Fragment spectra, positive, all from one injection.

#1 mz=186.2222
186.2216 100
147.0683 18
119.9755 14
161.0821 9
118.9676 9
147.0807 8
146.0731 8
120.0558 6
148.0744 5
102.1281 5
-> Tentative composition C12H28N+. Possibly formed in the source. Retention time: 606 s.

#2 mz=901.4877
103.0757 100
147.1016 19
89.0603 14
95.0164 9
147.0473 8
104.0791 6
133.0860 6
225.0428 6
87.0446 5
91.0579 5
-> Low-mass fragments fit 89.0603 C4H9O2+, 87.0446 C4H7O2+. Retention time: 607 s.

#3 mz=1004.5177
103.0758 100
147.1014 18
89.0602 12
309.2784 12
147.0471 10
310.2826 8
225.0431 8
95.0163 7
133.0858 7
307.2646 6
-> Low-mass fragments fit 89.0602 C4H9O2+. Retention time: 608 s.

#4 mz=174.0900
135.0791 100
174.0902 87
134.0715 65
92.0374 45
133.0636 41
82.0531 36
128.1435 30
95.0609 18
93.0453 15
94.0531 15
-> Unknown. Retention time: 620 s.

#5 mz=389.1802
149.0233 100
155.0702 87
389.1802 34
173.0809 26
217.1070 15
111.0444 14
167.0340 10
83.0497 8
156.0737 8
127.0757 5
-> Tentatively 1,4,7,14,17-pentaoxacyclotricosane-8,13,18,23-tetrone, O=C1CCCCC(=O)OCCOC(=O)CCCCC(=O)OCCOCCO1 (C18H28O9, [M+H]+). Confidence 0.65. Retention time: 636 s.
Annotated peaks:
83.0497 C5H7O+
111.0444 C6H7O2+
127.0757 C7H11O2+
149.0233 C8H5O3+
167.0340 C8H7O4+
217.1070 C10H17O5+
389.1802 precursor
Ranked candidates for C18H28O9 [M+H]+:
1,4,7,14,17-pentaoxacyclotricosane-8,13,18,23-tetrone, O=C1CCCCC(=O)OCCOC(=O)CCCCC(=O)OCCOCCO1, p=65%
something else, p=35%

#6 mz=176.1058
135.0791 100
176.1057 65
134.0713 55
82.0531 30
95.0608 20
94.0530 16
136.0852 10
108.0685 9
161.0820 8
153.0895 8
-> Tentative composition C11H14NO+. This scan alone may not settle the call. Confidence 0.83. Retention time: 640 s.
Annotated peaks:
135.0791 C9H11O+ (C2H3N lost)
176.1057 precursor

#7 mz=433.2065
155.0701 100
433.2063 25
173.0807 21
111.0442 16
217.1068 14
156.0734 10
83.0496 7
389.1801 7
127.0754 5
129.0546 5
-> Tentatively 1,4,7,14,17,20-hexaoxacyclohexacosane-8,13,21,26-tetrone, O=C1CCCCC(=O)OCCOCCOC(=O)CCCCC(=O)OCCOCCO1 (C20H32O10, [M+H]+). Confidence 0.67. Retention time: 640 s.
Annotated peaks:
83.0496 C5H7O+
111.0442 C6H7O2+
127.0754 C7H11O2+
129.0546 C6H9O3+
217.1068 C10H17O5+
389.1801 C18H29O9+ (C2H4O lost)
433.2063 precursor
Ranked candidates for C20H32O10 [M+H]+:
1,4,7,14,17,20-hexaoxacyclohexacosane-8,13,21,26-tetrone, O=C1CCCCC(=O)OCCOCCOC(=O)CCCCC(=O)OCCOCCO1, p=67%
something else, p=33%

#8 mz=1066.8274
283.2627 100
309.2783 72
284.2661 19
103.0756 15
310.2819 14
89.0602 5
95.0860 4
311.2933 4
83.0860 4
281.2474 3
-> Ion C58H116NO15+, likely [M+NH4]+ of C58H112O15; structure open. Confidence 0.72. Retention time: 641 s.
Annotated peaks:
95.0860 C7H11+
103.0756 C5H11O2+
283.2627 C18H35O2+
309.2783 C20H37O2+
311.2933 C20H39O2+
Ranked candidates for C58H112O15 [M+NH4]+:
CCCCCCCCC=CCCCCCCCC(=O)OCCOCCOCCOCCOCCOCCOCCOCCOCCOCCOCCOCCOC(=O)CCCCCCCCCCCCCCC (in silico), p=18%
something else, p=82%

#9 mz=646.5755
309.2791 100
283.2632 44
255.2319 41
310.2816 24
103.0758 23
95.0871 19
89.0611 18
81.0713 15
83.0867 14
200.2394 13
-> Reads as inorganic or metal-containing ion. This scan alone may not settle the call. Confidence 0.75. Retention time: 641 s.

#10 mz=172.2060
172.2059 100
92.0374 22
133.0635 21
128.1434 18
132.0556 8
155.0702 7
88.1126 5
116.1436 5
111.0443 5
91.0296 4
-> Tentative composition C11H26N+. This scan alone may not settle the call. Retention time: 642 s.

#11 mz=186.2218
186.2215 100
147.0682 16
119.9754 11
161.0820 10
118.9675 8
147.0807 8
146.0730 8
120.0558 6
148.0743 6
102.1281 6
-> Tentative composition C12H28N+. Possibly formed in the source. Retention time: 642 s.

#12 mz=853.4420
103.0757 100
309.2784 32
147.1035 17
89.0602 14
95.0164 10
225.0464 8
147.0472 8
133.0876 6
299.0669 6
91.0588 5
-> Low-mass fragments fit 89.0602 C4H9O2+. Retention time: 643 s.

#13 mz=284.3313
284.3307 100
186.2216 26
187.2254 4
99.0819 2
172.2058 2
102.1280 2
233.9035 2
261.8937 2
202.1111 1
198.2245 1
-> Tentative composition C19H42N+. This scan alone may not settle the call. Confidence 0.81. Retention time: 644 s.
Annotated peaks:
102.1280 C6H16N+
172.2058 C11H26N+
186.2216 C12H28N+ (C7H14 lost)
284.3307 precursor

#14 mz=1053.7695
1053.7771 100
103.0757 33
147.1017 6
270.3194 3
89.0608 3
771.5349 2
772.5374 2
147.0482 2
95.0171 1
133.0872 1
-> Ion C58H110NaO14+, likely [M+Na]+ of C58H110O14; structure open. This ion alone may not settle the call. Confidence 0.75. Retention time: 646 s.
Annotated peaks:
103.0757 C5H11O2+
147.1017 C7H15O3+
771.5349 C42H75O12+
1053.7771 precursor

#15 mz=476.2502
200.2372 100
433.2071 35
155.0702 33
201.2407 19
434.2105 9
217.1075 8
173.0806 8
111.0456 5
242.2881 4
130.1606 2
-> Tentative composition C22H38NO10+. This ion alone may not settle the call. Confidence 0.62. Retention time: 647 s.
Annotated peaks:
111.0456 C6H7O2+
200.2372 C13H30N+
217.1075 C10H17O5+
433.2071 C20H33O10+ (C2H5N lost)

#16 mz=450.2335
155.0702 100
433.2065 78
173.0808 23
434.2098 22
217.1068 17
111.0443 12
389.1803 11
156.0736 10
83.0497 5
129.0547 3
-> Likely 1,4,7,14,17,20-hexaoxacyclohexacosane-8,13,21,26-tetrone, O=C1CCCCC(=O)OCCOCCOC(=O)CCCCC(=O)OCCOCCO1 (C20H32O10, [M+NH4]+). Confidence 0.74. Retention time: 649 s.
Annotated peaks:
83.0497 C5H7O+
111.0443 C6H7O2+
217.1068 C10H17O5+
389.1803 C18H29O9+ (C2H7NO lost)
433.2065 C20H33O10+ (NH3 lost)
Ranked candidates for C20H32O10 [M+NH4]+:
1,4,7,14,17,20-hexaoxacyclohexacosane-8,13,21,26-tetrone, O=C1CCCCC(=O)OCCOCCOC(=O)CCCCC(=O)OCCOCCO1, p=74%
something else, p=26%

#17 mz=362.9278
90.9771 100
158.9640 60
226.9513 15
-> Likely salt cluster ion: C2H9O10SNa6+. Confidence 0.97. Retention time: 649 s.

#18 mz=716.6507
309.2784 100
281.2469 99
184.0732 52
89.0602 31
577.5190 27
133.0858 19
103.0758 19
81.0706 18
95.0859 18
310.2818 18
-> Low-mass fragments fit 89.0602 C4H9O2+. Commonly read as 89.0602 (polyethylene glycol unit), though other structures fit. Retention time: 650 s.

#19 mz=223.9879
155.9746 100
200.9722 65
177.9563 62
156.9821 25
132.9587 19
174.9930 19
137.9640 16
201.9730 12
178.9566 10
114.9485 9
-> Reads as inorganic or metal-containing ion. Confidence 0.80. Retention time: 651 s.

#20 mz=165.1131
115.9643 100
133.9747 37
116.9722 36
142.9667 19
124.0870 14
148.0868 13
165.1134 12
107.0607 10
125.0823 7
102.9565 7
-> Ion formula C8H13N4+; adduct and structure open. This scan alone may not settle the call. Some main peaks are unassigned, so the spectrum may be mixed. Retention time: 652 s.

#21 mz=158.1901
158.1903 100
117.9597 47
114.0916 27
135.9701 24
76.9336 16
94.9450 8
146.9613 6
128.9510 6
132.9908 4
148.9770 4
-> Reads as inorganic or metal-containing ion. Confidence 0.80. Retention time: 653 s.

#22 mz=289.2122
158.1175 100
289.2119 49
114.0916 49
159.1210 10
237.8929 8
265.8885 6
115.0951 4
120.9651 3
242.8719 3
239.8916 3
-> Tentative composition C14H29N2O4+. Confidence 0.58. Retention time: 653 s.
Annotated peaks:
114.0916 C6H12NO+
158.1175 C8H16NO2+
289.2119 precursor

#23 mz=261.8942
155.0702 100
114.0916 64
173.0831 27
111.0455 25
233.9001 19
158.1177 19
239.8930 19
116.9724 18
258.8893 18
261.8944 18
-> Reads as inorganic or metal-containing ion. This scan alone may not settle the call. Confidence 0.78. Retention time: 653 s.

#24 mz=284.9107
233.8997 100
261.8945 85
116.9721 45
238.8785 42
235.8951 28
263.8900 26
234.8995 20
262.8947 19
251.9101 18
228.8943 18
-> Reads as inorganic or metal-containing ion. Confidence 0.80. Retention time: 654 s.

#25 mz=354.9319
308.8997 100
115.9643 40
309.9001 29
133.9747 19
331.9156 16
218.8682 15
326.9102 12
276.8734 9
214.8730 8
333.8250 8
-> Reads as inorganic or metal-containing ion. Confidence 0.80. Retention time: 654 s.

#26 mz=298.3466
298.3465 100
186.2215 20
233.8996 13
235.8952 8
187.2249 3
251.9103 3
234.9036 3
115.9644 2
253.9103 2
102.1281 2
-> Tentative composition C20H44N+. Retention time: 655 s.

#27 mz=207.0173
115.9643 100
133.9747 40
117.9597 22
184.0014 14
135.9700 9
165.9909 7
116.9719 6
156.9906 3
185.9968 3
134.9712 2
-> Reads as inorganic or metal-containing ion. Confidence 0.80. Retention time: 655 s.

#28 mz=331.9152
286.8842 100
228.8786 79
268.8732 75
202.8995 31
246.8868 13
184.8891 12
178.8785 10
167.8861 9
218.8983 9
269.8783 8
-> Reads as inorganic or metal-containing ion. Confidence 0.80. Retention time: 655 s.

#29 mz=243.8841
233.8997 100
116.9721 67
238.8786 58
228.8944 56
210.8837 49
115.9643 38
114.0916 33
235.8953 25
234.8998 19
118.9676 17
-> Reads as inorganic or metal-containing ion. Confidence 0.80. Retention time: 655 s.

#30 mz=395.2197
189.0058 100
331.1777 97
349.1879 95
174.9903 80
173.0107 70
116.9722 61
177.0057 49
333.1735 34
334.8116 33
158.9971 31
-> Unassigned. Retention time: 656 s.

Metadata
Organism or sample type: Homo sapiens
MS platform: Q Exactive
Preparation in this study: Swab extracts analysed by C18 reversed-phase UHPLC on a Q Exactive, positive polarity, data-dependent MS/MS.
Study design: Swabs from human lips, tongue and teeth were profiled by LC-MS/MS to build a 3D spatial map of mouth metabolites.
Method: C18 RP-UHPLC, Q Exactive, positive mode
Material: mouth swab
Study: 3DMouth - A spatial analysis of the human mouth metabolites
